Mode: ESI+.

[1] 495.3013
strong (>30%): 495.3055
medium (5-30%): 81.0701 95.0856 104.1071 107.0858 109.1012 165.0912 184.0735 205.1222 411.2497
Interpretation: Fragments with one fitting formula: 109.1012 C8H13+, 107.0858 C8H11+, 104.1071 C5H14NO+, 95.0856 C7H11+, 81.0701 C6H9+. Often a marker: 104.1071 (choline); isomers are possible. Retention 5.1 min.

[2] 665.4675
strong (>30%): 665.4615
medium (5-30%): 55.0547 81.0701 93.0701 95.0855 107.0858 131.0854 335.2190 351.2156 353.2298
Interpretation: Best ion formula, uncertain: C34H66NO11+. What was isolated is the M+1 isotope of that ion. Confidence 0.55. Retention 5.1 min.

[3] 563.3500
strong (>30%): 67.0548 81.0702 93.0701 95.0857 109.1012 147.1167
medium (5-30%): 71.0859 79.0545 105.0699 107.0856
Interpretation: Fragments with one fitting formula: 147.1167 C11H15+, 109.1012 C8H13+, 107.0856 C8H11+, 105.0699 C8H9+, 95.0857 C7H11+, 93.0701 C7H9+, 81.0702 C6H9+, 79.0545 C6H7+, 71.0859 C5H11+, 67.0548 C5H7+. Retention 5.1 min.

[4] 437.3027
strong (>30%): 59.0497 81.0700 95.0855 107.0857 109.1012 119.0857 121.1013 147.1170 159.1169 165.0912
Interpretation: The ion is C29H41O3+. A better scan would help confirm this. Confidence 0.92. Retention 5.1 min.
Peak formulas, by exact mass: 59.0497 C3H7O+ | 81.0700 C6H9+ | 95.0855 C7H11+ | 107.0857 C8H11+ | 109.1012 C8H13+ | 119.0857 C9H11+ | 121.1013 C9H13+ | 147.1170 C11H15+ | 159.1169 C12H15+ | 165.0912 C10H13O2+

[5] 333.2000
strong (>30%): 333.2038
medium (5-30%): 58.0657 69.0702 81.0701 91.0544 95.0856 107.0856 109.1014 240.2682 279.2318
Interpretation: Fragments with one fitting formula: 109.1014 C8H13+, 107.0856 C8H11+, 95.0856 C7H11+, 91.0544 C7H7+, 81.0701 C6H9+, 69.0702 C5H9+, 58.0657 C3H8N+. Often a marker: 91.0544 (benzyl or tropylium); isomers are possible. Retention 5.1 min.

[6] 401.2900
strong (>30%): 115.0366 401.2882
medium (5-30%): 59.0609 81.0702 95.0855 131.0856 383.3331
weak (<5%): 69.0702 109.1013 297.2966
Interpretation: Fragments with one fitting formula: 131.0856 C10H11+, 109.1013 C8H13+, 95.0855 C7H11+, 81.0702 C6H9+, 69.0702 C5H9+, 59.0609 C2H7N2+. Retention 5.1 min.

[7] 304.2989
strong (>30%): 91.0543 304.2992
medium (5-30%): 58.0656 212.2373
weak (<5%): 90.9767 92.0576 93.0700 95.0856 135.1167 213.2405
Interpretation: Likely Benzododecinium, CCCCCCCCCCCC[N+](C)(C)Cc1ccccc1 or a close isomer (C21H38N, [M]+). Likely class: Benzene and substituted derivatives. Confidence 0.79. Retention 5.1 min.
Peak formulas, by exact mass: 58.0656 C3H8N+ | 91.0543 C7H7+ | 95.0856 C7H11+ | 212.2373 C14H30N+ loss of C7H8 | 304.2992 C21H38N+ (precursor)
Structure candidates for C21H38N [M]+, most likely first: Benzododecinium, CCCCCCCCCCCC[N+](C)(C)Cc1ccccc1: 79% | none of these: 21%

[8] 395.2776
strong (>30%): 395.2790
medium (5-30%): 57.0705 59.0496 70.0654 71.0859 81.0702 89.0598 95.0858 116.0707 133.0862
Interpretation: Fragments with one fitting formula: 116.0707 C5H10NO2+, 95.0858 C7H11+, 89.0598 C4H9O2+, 81.0702 C6H9+, 71.0859 C5H11+, 70.0654 C4H8N+, 59.0496 C3H7O+, 57.0705 C4H9+. Often a marker: 89.0598 (polyethylene glycol unit), 70.0654 (proline immonium); isomers are possible. Retention 5.1 min.

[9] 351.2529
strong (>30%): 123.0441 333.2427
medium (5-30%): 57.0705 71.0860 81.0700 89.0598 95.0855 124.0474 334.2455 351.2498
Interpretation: The ion is C21H35O4+. A better scan would help confirm this. Confidence 0.94. Retention 5.1 min.
Peak formulas, by exact mass: 57.0705 C4H9+ | 71.0860 C5H11+ | 81.0700 C6H9+ | 95.0855 C7H11+ | 123.0441 C7H7O2+ | 333.2427 C21H33O3+ loss of H2O | 351.2498 C21H35O4+ (precursor)

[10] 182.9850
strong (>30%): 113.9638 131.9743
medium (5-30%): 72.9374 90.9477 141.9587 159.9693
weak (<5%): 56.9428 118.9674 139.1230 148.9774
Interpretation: Likely inorganic or metal-containing ion. Confidence 0.80. Retention 5.2 min.

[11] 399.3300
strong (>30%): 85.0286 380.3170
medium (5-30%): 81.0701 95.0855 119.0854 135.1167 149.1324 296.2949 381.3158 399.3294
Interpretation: Fragments with one fitting formula: 149.1324 C11H17+, 135.1167 C10H15+, 119.0854 C9H11+, 95.0855 C7H11+, 85.0286 C4H5O2+, 81.0701 C6H9+. Retention 5.2 min.

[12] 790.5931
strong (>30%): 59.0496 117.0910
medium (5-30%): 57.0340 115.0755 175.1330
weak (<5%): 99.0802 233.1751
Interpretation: [M+NH4]+ of C39H80O14, probably CC(O)COC(C)COC(C)COC(C)COC(C)COC(C)COC(C)COC(C)COC(C)COC(C)COC(C)COC(C)COC(C)CO. Likely class: Organooxygen compounds. Confidence 0.77. Retention 5.2 min.
Peak formulas, by exact mass: 57.0340 C3H5O+ | 59.0496 C3H7O+ | 115.0755 C6H11O2+ | 117.0910 C6H13O2+ | 175.1330 C9H19O3+ | 233.1751 C12H25O4+
Structure candidates for C39H80O14 [M+NH4]+, most likely first: CC(O)COC(C)COC(C)COC(C)COC(C)COC(C)COC(C)COC(C)COC(C)COC(C)COC(C)COC(C)COC(C)CO: 77% | none of these: 23%

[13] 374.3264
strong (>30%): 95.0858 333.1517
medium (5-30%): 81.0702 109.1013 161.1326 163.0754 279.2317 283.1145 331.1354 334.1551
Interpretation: Fragments with one fitting formula: 161.1326 C12H17+, 109.1013 C8H13+, 95.0858 C7H11+, 81.0702 C6H9+. Retention 5.2 min.

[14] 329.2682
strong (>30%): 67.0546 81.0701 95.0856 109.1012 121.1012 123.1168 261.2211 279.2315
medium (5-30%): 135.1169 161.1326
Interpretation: Ion C19H37O4+, likely [M+H]+ of C19H36O4; structure open. Confidence 0.86. Retention 5.2 min.
Peak formulas, by exact mass: 67.0546 C5H7+ | 81.0701 C6H9+ | 95.0856 C7H11+ | 109.1012 C8H13+ | 121.1012 C9H13+ | 123.1168 C9H15+ | 135.1169 C10H15+ loss of C9H22O4 | 161.1326 C12H17+ loss of C7H20O4 | 261.2211 C18H29O+ loss of CH8O3 | 279.2315 C18H31O2+ loss of CH6O2

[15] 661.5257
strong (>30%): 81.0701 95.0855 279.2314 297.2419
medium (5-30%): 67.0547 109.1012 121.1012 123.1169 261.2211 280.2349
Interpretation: Tentative formulas, best first: C37H73O9+, score 0.56. The first would be C37H72O9 as [M+H]+. Under C37H73O9+: peaks explained: 297.2419 C18H33O3+, 279.2314 C18H31O2+, 261.2211 C18H29O+, 123.1169 C9H15+, 121.1012 C9H13+, 109.1012 C8H13+, 95.0855 C7H11+, 81.0701 C6H9+, 67.0547 C5H7+. Retention 5.2 min.

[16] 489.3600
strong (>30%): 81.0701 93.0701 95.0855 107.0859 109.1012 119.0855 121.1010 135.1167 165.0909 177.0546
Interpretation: Best ion formula, uncertain: C30H49O5+. A better scan would help confirm this. Confidence 0.81. Retention 5.2 min.
Peak formulas, by exact mass: 81.0701 C6H9+ | 93.0701 C7H9+ | 95.0855 C7H11+ | 107.0859 C8H11+ | 109.1012 C8H13+ | 119.0855 C9H11+ | 121.1010 C9H13+ | 135.1167 C10H15+ | 165.0909 C10H13O2+ | 177.0546 C10H9O3+

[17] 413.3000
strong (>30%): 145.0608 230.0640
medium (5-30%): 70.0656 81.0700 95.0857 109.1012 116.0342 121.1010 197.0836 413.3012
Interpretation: Fragments with one fitting formula: 145.0608 C5H9N2O3+, 121.1010 C9H13+, 116.0342 C4H6NO3+, 109.1012 C8H13+, 95.0857 C7H11+, 81.0700 C6H9+, 70.0656 C4H8N+. Often a marker: 70.0656 (proline immonium); isomers are possible. Retention 5.2 min.

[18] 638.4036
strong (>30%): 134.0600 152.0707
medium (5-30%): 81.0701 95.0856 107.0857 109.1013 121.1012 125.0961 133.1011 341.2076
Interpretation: Tentatively CNc1ccccc1C(=O)OC1CC2(C)C(O)CC3(C)C(C(=O)CC4C5(C)CCC(O)C(C)(CO)C5CCC43C)C2CC1(C)C=O or a related isomer (C38H55NO7, [M+H]+). A better scan would help confirm this. Confidence 0.52. Retention 5.2 min.
Peak formulas, by exact mass: 81.0701 C6H9+ | 95.0856 C7H11+ | 107.0857 C8H11+ | 109.1013 C8H13+ | 121.1012 C9H13+ | 125.0961 C8H13O+ | 133.1011 C10H13+ | 134.0600 C8H8NO+ | 152.0707 C8H10NO2+
Structure candidates for C38H55NO7 [M+H]+, most likely first: CNc1ccccc1C(=O)OC1CC2(C)C(O)CC3(C)C(C(=O)CC4C5(C)CCC(O)C(C)(CO)C5CCC43C)C2CC1(C)C=O: 36% | CNc1ccccc1C(=O)OC1CC2(C)C(O)CC3(C)C4(C)CCC5C(C)(CO)C(O)CCC5(C)C4CC4OC43C2CC1(C)C=O: 15% | none of these: 49%

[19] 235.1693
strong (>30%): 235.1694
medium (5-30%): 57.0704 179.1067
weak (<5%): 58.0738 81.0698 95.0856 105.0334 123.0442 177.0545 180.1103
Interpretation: [M+H]+ of C15H22O2, probably 3,5-Ditert-butyl-4-hydroxybenzaldehyde, CC(C)(C)c1cc(C=O)cc(C(C)(C)C)c1O. Confidence 0.88. Retention 5.2 min.
Peak formulas, by exact mass: 57.0704 C4H9+ from *C(C)(C)C | 95.0856 C7H11+ loss of C8H12O2 | 123.0442 C7H7O2+ loss of C8H16 | 179.1067 C11H15O2+ from *c1cc(C=O)cc(C(C)(C)C)c1O | 235.1694 C15H23O2+ (precursor)
Structure candidates for C15H22O2 [M+H]+, most likely first: 3,5-Ditert-butyl-4-hydroxybenzaldehyde, CC(C)(C)c1cc(C=O)cc(C(C)(C)C)c1O: 88% | 3,5-Di-tert-butylsalicylaldehyde, CC(C)(C)c1cc(C=O)c(O)c(C(C)(C)C)c1: 6% | none of these: 6%

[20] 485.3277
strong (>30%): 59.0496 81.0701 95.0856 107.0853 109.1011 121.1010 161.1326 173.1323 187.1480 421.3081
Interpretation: Fragments with one fitting formula: 173.1323 C13H17+, 161.1326 C12H17+, 121.1010 C9H13+, 109.1011 C8H13+, 107.0853 C8H11+, 95.0856 C7H11+, 81.0701 C6H9+, 59.0496 C3H7O+. Retention 5.2 min.

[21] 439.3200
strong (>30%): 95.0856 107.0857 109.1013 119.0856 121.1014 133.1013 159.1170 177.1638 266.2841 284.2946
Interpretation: The ion is C29H43O3+. Confidence 0.99. Retention 5.2 min.
Peak formulas, by exact mass: 95.0856 C7H11+ | 107.0857 C8H11+ | 109.1013 C8H13+ | 119.0856 C9H11+ | 121.1014 C9H13+ | 133.1013 C10H13+ | 159.1170 C12H15+ | 177.1638 C13H21+

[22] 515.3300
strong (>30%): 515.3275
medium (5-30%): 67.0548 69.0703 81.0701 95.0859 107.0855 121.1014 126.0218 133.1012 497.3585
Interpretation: Fragments with one fitting formula: 133.1012 C10H13+, 121.1014 C9H13+, 107.0855 C8H11+, 95.0859 C7H11+, 81.0701 C6H9+, 69.0703 C5H9+, 67.0548 C5H7+. Retention 5.2 min.

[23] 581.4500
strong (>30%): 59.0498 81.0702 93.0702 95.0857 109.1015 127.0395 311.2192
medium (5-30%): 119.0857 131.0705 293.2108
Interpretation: Fragments with one fitting formula: 127.0395 C6H7O3+, 119.0857 C9H11+, 109.1015 C8H13+, 95.0857 C7H11+, 93.0702 C7H9+, 81.0702 C6H9+, 59.0498 C3H7O+. Retention 5.2 min.

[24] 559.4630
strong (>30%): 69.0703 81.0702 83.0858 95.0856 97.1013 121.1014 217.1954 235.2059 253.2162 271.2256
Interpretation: Fragments with one fitting formula: 121.1014 C9H13+, 97.1013 C7H13+, 95.0856 C7H11+, 83.0858 C6H11+, 81.0702 C6H9+, 69.0703 C5H9+. Tentative formulas, best first: C36H64O2P+, score 0.11. Retention 5.2 min.

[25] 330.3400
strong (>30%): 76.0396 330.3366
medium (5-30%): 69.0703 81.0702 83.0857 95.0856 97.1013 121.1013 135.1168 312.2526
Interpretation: Fragments with one fitting formula: 121.1013 C9H13+, 97.1013 C7H13+, 95.0856 C7H11+, 83.0857 C6H11+, 81.0702 C6H9+, 76.0396 C2H6NO2+, 69.0703 C5H9+. Retention 5.2 min.

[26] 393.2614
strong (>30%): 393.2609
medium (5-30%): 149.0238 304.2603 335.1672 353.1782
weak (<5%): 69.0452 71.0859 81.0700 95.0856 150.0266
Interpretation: Best ion formula, uncertain: C21H38NaO5+. Another ion of the same compound would help confirm this. Retention 5.3 min.

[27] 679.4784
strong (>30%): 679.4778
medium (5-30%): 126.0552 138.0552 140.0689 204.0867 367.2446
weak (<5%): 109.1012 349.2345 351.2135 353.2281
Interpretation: Fragments with one fitting formula: 109.1012 C8H13+. Retention 5.3 min.

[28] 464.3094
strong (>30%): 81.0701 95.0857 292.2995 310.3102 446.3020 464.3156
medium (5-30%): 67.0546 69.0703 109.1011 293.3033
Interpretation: Fragments with one fitting formula: 109.1011 C8H13+, 95.0857 C7H11+, 81.0701 C6H9+, 69.0703 C5H9+, 67.0546 C5H7+. Tentative formulas, best first: C25H42N3O5+, score 0.22. Retention 5.3 min.

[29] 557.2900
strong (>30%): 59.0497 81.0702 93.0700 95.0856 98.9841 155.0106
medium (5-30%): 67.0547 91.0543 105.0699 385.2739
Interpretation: Tentatively the lipid LPG 22:6 (C28H45O9P, [M+H]+). Confidence 0.61. Retention 5.3 min.
Peak formulas, by exact mass: 59.0497 C3H7O+ | 67.0547 C5H7+ | 81.0702 C6H9+ | 91.0543 C7H7+ | 93.0700 C7H9+ | 95.0856 C7H11+ | 98.9841 H4O4P+ | 105.0699 C8H9+ | 155.0106 C3H8O5P+

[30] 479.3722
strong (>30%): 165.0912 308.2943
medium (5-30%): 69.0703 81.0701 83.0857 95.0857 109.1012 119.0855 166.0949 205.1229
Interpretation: The ion is C29H51O5+. A better scan would help confirm this. Retention 5.3 min.

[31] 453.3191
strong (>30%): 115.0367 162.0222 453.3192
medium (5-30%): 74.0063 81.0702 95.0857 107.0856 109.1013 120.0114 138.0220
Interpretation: Best ion formula, uncertain: C24H46NaO6+. Confidence 0.54. Retention 5.3 min.
Peak formulas, by exact mass: 81.0702 C6H9+ | 95.0857 C7H11+ | 107.0856 C8H11+ | 109.1013 C8H13+ | 115.0367 C3H8NaO3+ | 453.3192 C24H46NaO6+ (precursor)

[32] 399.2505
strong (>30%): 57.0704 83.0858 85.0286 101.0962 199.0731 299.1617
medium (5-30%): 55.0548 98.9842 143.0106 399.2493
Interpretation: [M+H]+ of C18H39O7P, probably Tri(butoxyethyl)phosphate, CCCCOCCOP(=O)(OCCOCCCC)OCCOCCCC. Confidence 0.84. Retention 5.3 min.
Peak formulas, by exact mass: 55.0548 C4H7+ | 57.0704 C4H9+ from *CCCC | 83.0858 C6H11+ | 85.0286 C4H5O2+ | 98.9842 H4O4P+ | 101.0962 C6H13O+ from *CCOCCCC | 143.0106 C2H8O5P+ | 199.0731 C6H16O5P+ | 299.1617 C12H28O6P+ from *OP(=O)(OCCOCCCC)OCCOCCCC | 399.2493 C18H40O7P+ (precursor)
Structure candidates for C18H39O7P [M+H]+, most likely first: Tri(butoxyethyl)phosphate, CCCCOCCOP(=O)(OCCOCCCC)OCCOCCCC: 84% | none of these: 16%

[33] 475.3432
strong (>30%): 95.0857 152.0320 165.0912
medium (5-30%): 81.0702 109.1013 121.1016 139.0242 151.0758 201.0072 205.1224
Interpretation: Best ion formula, uncertain: C29H47O5+. Confidence 0.54. Retention 5.3 min.
Peak formulas, by exact mass: 81.0702 C6H9+ | 95.0857 C7H11+ | 109.1013 C8H13+ | 121.1016 C9H13+ | 151.0758 C9H11O2+ | 165.0912 C10H13O2+ | 205.1224 C13H17O2+

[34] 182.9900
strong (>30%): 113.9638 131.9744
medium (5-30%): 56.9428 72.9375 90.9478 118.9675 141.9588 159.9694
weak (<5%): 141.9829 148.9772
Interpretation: Likely inorganic or metal-containing ion. Confidence 0.80. Retention 5.3 min.

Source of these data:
Organism: Mus musculus
Acquired on: Q Exactive
Study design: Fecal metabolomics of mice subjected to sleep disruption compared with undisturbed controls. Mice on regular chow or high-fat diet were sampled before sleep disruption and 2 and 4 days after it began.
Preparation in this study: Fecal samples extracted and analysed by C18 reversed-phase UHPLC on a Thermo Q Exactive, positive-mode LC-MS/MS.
Treatment: control (no sleep disruption)
Strain: C57BL/6N
Latitude and longitude as deposited: 42.06 N, 87.67 W
Material: feces
Time: day 4 of sleep disruption
Medium: regular chow diet
Method: C18 RP UHPLC, Q Exactive, positive mode
Title: ONR MouseStudy
Tags: Sleep Disruption
